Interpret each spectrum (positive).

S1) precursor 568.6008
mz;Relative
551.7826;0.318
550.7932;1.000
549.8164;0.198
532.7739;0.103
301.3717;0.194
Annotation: Ion formula probably C37H78NO2+. This scan alone may not settle the call. It comes off at 60.2 min.

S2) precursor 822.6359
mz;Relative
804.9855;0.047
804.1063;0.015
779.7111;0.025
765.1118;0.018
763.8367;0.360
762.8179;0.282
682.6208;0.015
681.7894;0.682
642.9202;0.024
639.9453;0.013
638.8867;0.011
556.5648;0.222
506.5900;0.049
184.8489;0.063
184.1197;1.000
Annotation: Ion formula probably C48H89NO7P+. This scan alone may not settle the call. Some main peaks are unassigned, so the spectrum may be mixed. It comes off at 60.3 min.

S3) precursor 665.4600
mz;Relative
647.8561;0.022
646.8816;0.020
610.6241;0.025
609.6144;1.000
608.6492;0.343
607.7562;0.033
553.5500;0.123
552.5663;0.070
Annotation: Ion formula probably C42H64O4P+. What was isolated is the M+2 isotope of that ion. It comes off at 60.3 min.

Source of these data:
Organism: Homo sapiens
Mass spectrometer: LTQ Orbitrap Velos
Study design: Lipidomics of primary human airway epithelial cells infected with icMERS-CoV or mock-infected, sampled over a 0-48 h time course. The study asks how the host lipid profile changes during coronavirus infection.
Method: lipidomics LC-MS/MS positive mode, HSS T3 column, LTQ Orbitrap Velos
Material: primary human airway epithelial cells
Time: 24 h
Treatment: icMERS-CoV infection
Title: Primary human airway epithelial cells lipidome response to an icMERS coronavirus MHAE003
